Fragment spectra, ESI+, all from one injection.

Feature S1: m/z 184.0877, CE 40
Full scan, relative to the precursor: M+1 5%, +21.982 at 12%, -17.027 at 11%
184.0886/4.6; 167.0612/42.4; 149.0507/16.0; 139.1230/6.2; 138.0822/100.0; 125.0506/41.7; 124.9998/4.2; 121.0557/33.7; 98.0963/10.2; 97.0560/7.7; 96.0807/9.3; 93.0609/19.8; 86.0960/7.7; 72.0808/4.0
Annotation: Precursor loses NH3 to 167.0612, H2O + NH3 to 149.0507, CH2O2 to 138.0822. Composition C9H12NO3+; not identified further. What was isolated is the M+2 isotope of that ion. Elutes at 7.9 min.

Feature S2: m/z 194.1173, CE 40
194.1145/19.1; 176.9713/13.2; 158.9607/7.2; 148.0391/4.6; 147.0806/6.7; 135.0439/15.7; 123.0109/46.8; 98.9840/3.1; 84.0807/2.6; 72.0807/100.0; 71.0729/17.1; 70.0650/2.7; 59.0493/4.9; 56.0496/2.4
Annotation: By mass alone: 72.0807 C4H10N+. The spectrum may be mixed. Elutes at 7.9 min.

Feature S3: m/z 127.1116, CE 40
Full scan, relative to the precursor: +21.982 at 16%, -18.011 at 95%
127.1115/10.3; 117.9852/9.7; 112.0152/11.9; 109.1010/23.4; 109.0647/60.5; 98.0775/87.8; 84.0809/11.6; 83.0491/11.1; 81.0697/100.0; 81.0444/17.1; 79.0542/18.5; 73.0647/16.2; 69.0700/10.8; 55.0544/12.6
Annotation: Precursor loses H2O to 109.1010, C2H6O to 81.0697. By mass alone: 109.1010 C8H13+, 84.0809 C5H10N+, 81.0697 C6H9+, 73.0647 C4H9O+, 55.0544 C4H7+. Elutes at 7.9 min.

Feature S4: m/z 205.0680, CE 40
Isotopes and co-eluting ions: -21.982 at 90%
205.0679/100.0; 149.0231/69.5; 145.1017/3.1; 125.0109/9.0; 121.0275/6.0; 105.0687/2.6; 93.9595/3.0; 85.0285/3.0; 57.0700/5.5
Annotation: Composition C6H14NaO6+; not identified further. This ion alone may not settle the call. Elutes at 7.9 min.

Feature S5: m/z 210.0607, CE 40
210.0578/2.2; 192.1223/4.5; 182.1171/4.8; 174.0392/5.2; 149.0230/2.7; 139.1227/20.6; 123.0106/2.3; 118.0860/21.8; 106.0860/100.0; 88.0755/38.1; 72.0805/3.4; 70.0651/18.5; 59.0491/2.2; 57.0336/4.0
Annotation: Ion formula probably C6H12NO7+. This ion alone may not settle the call. The spectrum may be mixed. Elutes at 7.9 min.

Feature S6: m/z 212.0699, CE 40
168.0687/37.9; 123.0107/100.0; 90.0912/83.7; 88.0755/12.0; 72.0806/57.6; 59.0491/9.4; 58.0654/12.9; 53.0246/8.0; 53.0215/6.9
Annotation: By mass alone: 90.0912 C4H12NO+, 88.0755 C4H10NO+, 72.0806 C4H10N+, 59.0491 C3H7O+, 58.0654 C3H8N+. Candidate ion formulas, none certain: C5H14N3O4S+ (89% of fragment height). The spectrum may be mixed. Elutes at 8.0 min.

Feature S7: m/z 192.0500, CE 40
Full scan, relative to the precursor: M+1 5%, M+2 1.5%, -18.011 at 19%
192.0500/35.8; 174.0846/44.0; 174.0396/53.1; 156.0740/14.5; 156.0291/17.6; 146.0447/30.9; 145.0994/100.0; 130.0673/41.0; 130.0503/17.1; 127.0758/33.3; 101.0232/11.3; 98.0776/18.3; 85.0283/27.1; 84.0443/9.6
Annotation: Precursor loses H2O to 174.0396, 2 H2O to 156.0291, CH2O2 to 146.0447. Composition C6H10NO6+; not identified further. A better scan would help confirm this. Some main peaks are unassigned, so the spectrum may be mixed. Elutes at 7.9 min.

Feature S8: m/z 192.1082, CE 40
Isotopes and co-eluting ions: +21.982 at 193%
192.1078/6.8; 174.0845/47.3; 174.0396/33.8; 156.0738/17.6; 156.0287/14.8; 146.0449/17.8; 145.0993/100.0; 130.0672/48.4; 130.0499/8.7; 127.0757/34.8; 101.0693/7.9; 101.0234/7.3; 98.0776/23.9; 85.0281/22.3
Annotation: No confident match or formula. Elutes at 7.9 min.

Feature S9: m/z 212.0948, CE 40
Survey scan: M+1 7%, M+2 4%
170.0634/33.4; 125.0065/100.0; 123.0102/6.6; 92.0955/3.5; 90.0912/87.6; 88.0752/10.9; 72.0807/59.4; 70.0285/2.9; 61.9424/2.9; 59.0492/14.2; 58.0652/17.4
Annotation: C7H18NO4S+; most likely C7H17NO4S as [M+H]+. No structure assigned. Likely class: Organic sulfonic acids and derivatives. Elutes at 7.9 min.
Candidates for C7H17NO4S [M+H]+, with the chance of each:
- 0.34 C[N+](C)(CCO)CCCS(=O)(=O)[O-]
- 0.04 CCN(CCO)CCCS(=O)(=O)O (in silico)
- 0.62 something else

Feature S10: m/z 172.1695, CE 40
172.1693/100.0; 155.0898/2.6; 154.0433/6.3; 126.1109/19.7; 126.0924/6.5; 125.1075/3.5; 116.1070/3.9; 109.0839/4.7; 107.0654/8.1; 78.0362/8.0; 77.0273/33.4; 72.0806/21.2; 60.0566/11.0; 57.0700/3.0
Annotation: Main product ions: 116.1070 C6H14NO+, 72.0806 C4H10N+. Composition C10H22NO+; not identified further. The spectrum may be mixed. Elutes at 8.0 min.

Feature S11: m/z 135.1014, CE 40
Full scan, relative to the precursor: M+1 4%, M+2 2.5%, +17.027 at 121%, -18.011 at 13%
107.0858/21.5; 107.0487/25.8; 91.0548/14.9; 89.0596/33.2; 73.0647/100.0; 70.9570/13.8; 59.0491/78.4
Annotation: Precursor loses C2H6O to 89.0596. Main product ions: 89.0596 C4H9O2+, 73.0647 C4H9O+, 59.0491 C3H7O+. Tentatively 2-(2-Ethoxyethoxy)ethanol, CCOCCOCCO or a related isomer (C6H14O3, [M+H]+). Elutes at 7.9 min.
Candidates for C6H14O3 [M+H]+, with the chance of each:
- 0.45 2-(2-Ethoxyethoxy)ethanol, CCOCCOCCO
- 0.55 something else

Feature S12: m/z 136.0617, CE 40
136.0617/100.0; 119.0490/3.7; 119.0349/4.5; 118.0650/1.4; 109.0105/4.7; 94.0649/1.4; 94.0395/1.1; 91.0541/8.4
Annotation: Precursor loses NH3 to 119.0349. Main product ions: 119.0349 C5H3N4+, 94.0395 C4H4N3+. Composition C5H6N5+; not identified further. The spectrum may be mixed. Elutes at 8.0 min.

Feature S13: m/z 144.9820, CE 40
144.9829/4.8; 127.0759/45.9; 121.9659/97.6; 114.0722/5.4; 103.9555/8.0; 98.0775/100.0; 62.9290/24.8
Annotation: Likely inorganic or metal-containing ion. A better scan would help confirm this. The spectrum may be mixed. Elutes at 7.9 min.

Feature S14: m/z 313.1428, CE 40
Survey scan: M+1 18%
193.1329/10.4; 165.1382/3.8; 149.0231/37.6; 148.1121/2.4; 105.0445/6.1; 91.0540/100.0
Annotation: By mass alone: 105.0445 C6H5N2+, 91.0540 C7H7+. Often a marker: 91.0540 (benzyl or tropylium); isomers are possible. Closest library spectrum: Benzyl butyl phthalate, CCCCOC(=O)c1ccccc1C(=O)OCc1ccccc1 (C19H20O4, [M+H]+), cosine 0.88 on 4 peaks; too weak to name it. Elutes at 8.0 min.

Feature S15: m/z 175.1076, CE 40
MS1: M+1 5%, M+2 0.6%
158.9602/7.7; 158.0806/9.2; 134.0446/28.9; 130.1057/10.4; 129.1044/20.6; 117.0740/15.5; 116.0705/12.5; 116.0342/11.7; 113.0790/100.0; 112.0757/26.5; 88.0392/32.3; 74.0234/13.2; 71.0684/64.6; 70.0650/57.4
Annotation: Precursor loses C3H9N to 116.0342. Assigned ions: 116.0705 C5H10NO2+, 116.0342 C4H6NO3+, 112.0757 C6H10NO+, 88.0392 C3H6NO2+, 74.0234 C2H4NO2+, 70.0650 C4H8N+. Composition C7H15N2O3+; not identified further. Some main peaks are unassigned, so the spectrum may be mixed. Elutes at 8.0 min.

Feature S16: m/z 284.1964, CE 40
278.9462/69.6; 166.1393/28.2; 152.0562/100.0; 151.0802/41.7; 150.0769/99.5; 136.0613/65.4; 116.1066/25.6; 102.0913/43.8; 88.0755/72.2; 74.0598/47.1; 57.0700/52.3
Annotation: Ion formula probably C14H26N3O3+. The call may need more than this one scan. The spectrum may be mixed. Elutes at 7.9 min.

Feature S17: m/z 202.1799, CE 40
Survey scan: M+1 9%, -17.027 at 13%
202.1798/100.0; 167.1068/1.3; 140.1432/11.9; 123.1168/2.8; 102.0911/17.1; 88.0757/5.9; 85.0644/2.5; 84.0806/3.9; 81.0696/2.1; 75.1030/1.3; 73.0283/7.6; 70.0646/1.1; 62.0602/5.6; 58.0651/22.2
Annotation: Fragments: 140.1432 C9H18N+, 102.0911 C5H12NO+, 58.0651 C3H8N+. Tentatively 4-Hydroxy-1-(2-hydroxyethyl)-2,2,6,6-tetramethylpiperidine, CC1(C)CC(O)CC(C)(C)N1CCO or a related isomer (C11H23NO2, [M+H]+). Elutes at 7.9 min.
Candidates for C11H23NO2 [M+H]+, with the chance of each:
- 0.37 4-Hydroxy-1-(2-hydroxyethyl)-2,2,6,6-tetramethylpiperidine, CC1(C)CC(O)CC(C)(C)N1CCO
- 0.27 1-(1-hydroxyethyl)-2,2,6,6-tetramethylpiperidin-4-ol, CC(O)N1C(C)(C)CC(O)CC1(C)C
- 0.36 something else

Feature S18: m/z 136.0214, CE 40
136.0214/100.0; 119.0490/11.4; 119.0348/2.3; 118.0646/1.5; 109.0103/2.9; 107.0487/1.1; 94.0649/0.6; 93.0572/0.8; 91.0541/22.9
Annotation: Ion formula probably C7H6NS+. The spectrum may be mixed. Elutes at 7.9 min.

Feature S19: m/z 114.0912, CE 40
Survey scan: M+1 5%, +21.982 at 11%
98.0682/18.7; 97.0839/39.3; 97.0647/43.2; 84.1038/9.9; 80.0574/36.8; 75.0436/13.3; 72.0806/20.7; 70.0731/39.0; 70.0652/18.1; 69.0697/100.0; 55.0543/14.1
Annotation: Precursor loses NH3 to 97.0647, C2H2O to 72.0806, CH3NO to 69.0697. Fragments: 97.0647 C6H9O+, 72.0806 C4H10N+, 70.0652 C4H8N+, 69.0697 C5H9+. C6H12NO+; most likely C6H11NO as [M+H]+. No structure assigned. Elutes at 7.9 min.

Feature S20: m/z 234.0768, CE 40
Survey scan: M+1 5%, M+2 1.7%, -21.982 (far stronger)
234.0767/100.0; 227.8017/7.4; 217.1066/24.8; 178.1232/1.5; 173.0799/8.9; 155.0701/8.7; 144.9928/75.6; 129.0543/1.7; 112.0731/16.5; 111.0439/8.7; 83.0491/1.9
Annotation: Assigned ions: 144.9928 C3H6NaO3S+, 112.0731 C4H11NNaO+. C7H17NNaO4S+; most likely C7H17NO4S as [M+Na]+. No structure assigned. Elutes at 8.0 min.
Candidates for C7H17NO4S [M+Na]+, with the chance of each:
- 0.35 C[N+](C)(CCO)CCCS(=O)(=O)[O-]
- 0.65 something else

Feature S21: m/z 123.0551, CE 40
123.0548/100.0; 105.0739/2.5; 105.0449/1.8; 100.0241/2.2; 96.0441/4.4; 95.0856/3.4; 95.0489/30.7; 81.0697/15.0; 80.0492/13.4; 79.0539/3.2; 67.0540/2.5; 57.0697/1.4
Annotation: Precursor loses HNCO to 80.0492. Fragment formulas: 96.0441 C5H6NO+, 80.0492 C5H6N+. Composition C6H7N2O+; not identified further. The spectrum may be mixed. Elutes at 7.9 min.

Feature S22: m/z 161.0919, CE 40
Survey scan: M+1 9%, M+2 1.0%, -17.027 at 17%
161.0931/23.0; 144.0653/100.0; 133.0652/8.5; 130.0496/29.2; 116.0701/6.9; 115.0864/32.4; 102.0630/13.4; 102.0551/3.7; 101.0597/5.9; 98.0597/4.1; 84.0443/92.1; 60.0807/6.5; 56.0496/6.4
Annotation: Precursor loses NH3 to 144.0653, CH5N to 130.0496, CH2O2 to 115.0864. Peaks explained: 144.0653 C6H10NO3+, 130.0496 C5H8NO3+, 115.0864 C5H11N2O+, 84.0443 C4H6NO+. Tentatively N5-methylglutamine, CNC(=O)CCC(N)C(=O)O (C6H12N2O3, [M+H]+). Elutes at 7.9 min.
Candidates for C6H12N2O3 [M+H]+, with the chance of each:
- 0.69 N5-methylglutamine, CNC(=O)CCC(N)C(=O)O
- 0.31 something else

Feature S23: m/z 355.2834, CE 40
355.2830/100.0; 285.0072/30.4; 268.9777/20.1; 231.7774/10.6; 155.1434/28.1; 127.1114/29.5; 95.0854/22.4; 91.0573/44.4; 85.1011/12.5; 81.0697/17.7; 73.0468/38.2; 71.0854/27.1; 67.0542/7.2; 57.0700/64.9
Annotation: Fragments: 127.1114 C8H15O+, 57.0700 C4H9+. Ion formula probably C21H39O4+. Possibly formed in the source. Elutes at 7.8 min.

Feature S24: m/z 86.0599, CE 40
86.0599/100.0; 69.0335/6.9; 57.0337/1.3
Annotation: Precursor loses NH3 to 69.0335. Composition C4H8NO+; not identified further. A better scan would help confirm this. Elutes at 7.9 min.

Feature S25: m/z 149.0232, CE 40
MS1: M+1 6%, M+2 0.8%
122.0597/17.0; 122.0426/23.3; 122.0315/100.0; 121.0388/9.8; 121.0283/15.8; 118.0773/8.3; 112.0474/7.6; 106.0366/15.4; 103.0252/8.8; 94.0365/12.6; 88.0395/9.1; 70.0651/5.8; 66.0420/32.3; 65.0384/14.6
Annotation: Precursor loses CO to 121.0283. Fragments: 121.0283 C7H5O2+, 65.0384 C5H5+. Ion formula probably C8H5O3+. Some main peaks are unassigned, so the spectrum may be mixed. Elutes at 7.9 min.

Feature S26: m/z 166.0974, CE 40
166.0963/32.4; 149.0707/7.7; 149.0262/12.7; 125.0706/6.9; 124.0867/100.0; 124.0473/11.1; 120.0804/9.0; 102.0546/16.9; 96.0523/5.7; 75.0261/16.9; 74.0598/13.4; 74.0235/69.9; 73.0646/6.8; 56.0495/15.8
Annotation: Precursor loses C2H2O to 124.0867. Ion formula probably C8H12N3O+. A better scan would help confirm this. The spectrum may be mixed. Elutes at 7.9 min.

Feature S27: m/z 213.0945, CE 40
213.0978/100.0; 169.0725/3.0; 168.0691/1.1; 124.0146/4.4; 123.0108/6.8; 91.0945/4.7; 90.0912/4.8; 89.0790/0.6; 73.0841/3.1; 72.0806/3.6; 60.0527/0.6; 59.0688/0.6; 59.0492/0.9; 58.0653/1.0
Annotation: By mass alone: 90.0912 C4H12NO+, 59.0492 C3H7O+, 58.0653 C3H8N+. The spectrum may be mixed. Elutes at 7.9 min.

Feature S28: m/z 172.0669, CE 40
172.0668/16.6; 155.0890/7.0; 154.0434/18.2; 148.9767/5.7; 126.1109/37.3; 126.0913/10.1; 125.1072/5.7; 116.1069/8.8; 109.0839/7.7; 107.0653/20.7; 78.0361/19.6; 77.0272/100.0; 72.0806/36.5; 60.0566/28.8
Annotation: By mass alone: 126.0913 C7H12NO+. The spectrum may be mixed. Elutes at 7.9 min.

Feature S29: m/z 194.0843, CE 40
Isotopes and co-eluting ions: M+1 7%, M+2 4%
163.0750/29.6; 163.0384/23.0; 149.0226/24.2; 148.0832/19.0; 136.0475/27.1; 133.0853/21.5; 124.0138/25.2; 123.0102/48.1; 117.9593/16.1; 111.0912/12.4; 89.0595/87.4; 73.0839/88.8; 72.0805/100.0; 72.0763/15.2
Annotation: Fragments: 133.0853 C6H13O3+, 123.0102 C3H7O3S+, 89.0595 C4H9O2+, 72.0805 C4H10N+. Ion formula probably C7H16NO3S+. Some main peaks are unassigned, so the spectrum may be mixed. Elutes at 7.9 min.

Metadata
Acquired on: Thermo Q Exactive HF-X Orbitrap
Sample metadata: method: data-dependent MS/MS, positive mode; run type: pooled QC; material: Brain; chromatography: HILIC; SeQuant ZIC- pHILIC (150 x 2.1mm,5um)
Data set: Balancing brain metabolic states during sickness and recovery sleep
